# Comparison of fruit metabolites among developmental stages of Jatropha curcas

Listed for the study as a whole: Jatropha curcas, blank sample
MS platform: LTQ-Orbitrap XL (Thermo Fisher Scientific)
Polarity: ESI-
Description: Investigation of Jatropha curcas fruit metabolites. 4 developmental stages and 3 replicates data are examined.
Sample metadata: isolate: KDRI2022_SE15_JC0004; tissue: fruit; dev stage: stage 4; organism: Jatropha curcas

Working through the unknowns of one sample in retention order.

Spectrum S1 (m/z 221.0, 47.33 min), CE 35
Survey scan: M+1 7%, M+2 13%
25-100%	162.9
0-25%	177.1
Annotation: Composition C8H5Cl2O3-; not identified further. What was isolated is the M+2 isotope of that ion.

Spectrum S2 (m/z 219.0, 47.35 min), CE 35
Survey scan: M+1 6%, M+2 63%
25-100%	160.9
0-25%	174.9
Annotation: Composition C8H5Cl2O3-; not identified further. This scan alone may not settle the call.

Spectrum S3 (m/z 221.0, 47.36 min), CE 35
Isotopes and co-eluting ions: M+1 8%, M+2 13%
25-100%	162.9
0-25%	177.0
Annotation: Composition C8H5Cl2O3-; not identified further. What was isolated is the M+2 isotope of that ion.

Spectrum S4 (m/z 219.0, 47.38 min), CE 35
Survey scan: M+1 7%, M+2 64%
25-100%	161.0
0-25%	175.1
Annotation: Composition C8H5Cl2O3-; not identified further. This scan alone may not settle the call.

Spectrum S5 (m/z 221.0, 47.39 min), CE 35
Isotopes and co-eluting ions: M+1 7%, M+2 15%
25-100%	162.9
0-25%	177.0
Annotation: Composition C8H5Cl2O3-; not identified further. What was isolated is the M+2 isotope of that ion.

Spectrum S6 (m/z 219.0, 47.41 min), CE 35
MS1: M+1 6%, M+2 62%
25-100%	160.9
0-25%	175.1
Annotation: Ion formula probably C8H5Cl2O3-. This scan alone may not settle the call.

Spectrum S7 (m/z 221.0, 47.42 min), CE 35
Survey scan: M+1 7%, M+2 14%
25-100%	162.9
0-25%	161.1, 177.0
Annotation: Composition C8H5Cl2O3-; not identified further. What was isolated is the M+2 isotope of that ion.

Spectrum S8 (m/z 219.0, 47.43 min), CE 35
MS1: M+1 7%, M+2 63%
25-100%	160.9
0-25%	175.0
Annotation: Composition C8H5Cl2O3-; not identified further. This scan alone may not settle the call.
